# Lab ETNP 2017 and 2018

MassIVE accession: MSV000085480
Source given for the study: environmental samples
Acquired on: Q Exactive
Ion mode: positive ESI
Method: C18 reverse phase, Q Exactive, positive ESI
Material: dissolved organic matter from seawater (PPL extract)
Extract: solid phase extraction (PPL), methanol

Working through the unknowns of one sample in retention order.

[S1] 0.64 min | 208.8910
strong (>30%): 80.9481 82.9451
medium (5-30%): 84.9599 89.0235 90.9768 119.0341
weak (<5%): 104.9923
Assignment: Reads as inorganic or metal-containing ion.

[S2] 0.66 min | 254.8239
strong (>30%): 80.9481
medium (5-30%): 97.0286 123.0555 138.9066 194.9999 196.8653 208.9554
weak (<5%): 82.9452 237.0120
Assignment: Likely salt cluster ion: Cl4Na5+.

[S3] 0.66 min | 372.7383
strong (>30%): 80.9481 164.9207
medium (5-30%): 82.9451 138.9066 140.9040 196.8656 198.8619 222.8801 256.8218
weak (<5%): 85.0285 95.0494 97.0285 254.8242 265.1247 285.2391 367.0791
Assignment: Reads as inorganic or metal-containing ion.

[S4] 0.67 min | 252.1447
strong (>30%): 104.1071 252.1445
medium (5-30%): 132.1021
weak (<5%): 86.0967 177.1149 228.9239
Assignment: Likely formula C10H22NO6 ([M]+, ion C10H22NO6+).
Fragment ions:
252.1445 = C10H22NO6+ precursor
132.1021 = C6H14NO2+
104.1071 = C5H14NO+
Structure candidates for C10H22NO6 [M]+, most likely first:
C[N+](C)(C)CCOC(=O)C(O)C(O)C(O)CO (in silico): 20%
not listed: 80%

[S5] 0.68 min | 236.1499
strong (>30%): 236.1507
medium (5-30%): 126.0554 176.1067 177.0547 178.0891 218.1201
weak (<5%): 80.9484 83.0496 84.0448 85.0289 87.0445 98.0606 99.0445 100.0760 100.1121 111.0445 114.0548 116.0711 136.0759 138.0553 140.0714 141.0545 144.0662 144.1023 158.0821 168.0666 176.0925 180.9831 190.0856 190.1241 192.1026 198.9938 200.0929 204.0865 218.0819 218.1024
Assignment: Low-mass fragments fit 144.1023 C7H14NO2+, 116.0711 C5H10NO2+, 100.1121 C6H14N+, 100.0760 C5H10NO+, 87.0445 C4H7O2+.

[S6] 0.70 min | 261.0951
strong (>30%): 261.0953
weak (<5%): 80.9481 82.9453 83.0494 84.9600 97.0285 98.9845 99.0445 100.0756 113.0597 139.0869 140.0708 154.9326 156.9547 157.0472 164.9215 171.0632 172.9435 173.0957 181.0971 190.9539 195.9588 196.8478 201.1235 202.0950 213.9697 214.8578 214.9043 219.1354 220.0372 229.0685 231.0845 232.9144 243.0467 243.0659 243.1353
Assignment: Losses from the precursor: CH2O to 231.0845, CH4O to 229.0685. Low-mass fragments fit 140.0708 C7H10NO2+, 139.0869 C7H11N2O+, 113.0597 C6H9O2+, 100.0756 C5H10NO+, 99.0445 C5H7O2+, 97.0285 C5H5O2+, 83.0494 C5H7O+.

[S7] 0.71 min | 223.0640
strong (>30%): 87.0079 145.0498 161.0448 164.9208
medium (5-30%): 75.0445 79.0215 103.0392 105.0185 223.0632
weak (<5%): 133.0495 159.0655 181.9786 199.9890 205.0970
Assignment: Low-mass fragments fit 161.0448 C6H9O5+, 145.0498 C6H9O4+, 105.0185 C3H5O4+, 103.0392 C4H7O3+, 87.0079 C3H3O3+, 75.0445 C3H7O2+.

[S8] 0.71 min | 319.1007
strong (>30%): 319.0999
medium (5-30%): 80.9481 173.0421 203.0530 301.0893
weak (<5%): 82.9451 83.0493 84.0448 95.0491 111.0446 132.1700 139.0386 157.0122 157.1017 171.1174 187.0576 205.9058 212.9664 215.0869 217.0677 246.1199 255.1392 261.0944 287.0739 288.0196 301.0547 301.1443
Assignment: Tentative composition C11H20NaO9+. Another ion of the same compound would help confirm this.

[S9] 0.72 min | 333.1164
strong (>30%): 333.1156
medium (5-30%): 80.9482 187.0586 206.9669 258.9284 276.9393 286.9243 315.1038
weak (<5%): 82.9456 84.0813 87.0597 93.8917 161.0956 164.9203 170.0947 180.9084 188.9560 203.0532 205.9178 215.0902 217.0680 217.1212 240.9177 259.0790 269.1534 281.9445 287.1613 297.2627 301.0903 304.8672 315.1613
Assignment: Losses from the precursor: CH4O to 301.0903, C6H10O4 to 187.0586. Low-mass fragments fit 84.0813 C5H10N+. Commonly read as 84.0813 (lysine or pipecolate immonium), though other structures fit.

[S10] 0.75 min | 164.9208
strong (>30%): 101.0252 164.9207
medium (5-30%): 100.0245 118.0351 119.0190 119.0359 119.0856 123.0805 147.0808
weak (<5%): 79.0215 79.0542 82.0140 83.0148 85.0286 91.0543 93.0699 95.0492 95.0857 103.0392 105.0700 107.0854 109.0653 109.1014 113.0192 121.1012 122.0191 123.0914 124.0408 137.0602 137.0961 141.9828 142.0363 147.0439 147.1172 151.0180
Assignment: Not annotated.

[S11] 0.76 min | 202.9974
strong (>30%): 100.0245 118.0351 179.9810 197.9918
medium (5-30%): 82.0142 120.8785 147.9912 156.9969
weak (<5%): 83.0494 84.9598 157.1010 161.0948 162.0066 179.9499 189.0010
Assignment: Likely magnesium adduct ion: MgC4H7N2O4S+.

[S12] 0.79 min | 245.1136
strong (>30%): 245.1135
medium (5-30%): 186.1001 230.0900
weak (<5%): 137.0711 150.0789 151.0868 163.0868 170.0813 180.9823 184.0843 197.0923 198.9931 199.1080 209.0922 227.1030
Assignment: [M+H]+ of C10H16N2O5, probably Palythine, COC1=C(NCC(=O)O)CC(O)(CO)CC1=N. Class: Carboxylic acids and derivatives.
Fragment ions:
245.1135 = C10H17N2O5+ precursor
230.0900 = C9H14N2O5+•
227.1030 = C10H15N2O4+
209.0922 = C10H13N2O3+
199.1080 = C9H15N2O3+
197.0923 = C9H13N2O3+
151.0868 = C8H11N2O+
137.0711 = C7H9N2O+
Structure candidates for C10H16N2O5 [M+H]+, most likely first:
Palythine, COC1=C(NCC(=O)O)CC(O)(CO)CC1=N: 79%
not listed: 21%

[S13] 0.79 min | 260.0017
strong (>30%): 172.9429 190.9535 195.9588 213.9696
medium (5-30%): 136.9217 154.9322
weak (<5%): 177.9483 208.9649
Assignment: Reads as inorganic or metal-containing ion.

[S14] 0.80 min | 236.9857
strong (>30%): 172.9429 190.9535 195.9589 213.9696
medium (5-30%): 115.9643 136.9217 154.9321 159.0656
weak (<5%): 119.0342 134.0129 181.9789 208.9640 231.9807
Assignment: Reads as inorganic or metal-containing ion.

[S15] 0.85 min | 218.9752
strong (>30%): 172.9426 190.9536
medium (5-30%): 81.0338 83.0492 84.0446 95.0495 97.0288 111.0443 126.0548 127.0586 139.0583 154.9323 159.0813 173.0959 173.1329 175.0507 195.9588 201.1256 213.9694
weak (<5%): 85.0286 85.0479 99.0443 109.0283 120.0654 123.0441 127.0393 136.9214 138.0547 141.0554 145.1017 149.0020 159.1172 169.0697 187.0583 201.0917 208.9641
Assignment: Reads as inorganic or metal-containing ion. This scan alone may not settle the call.
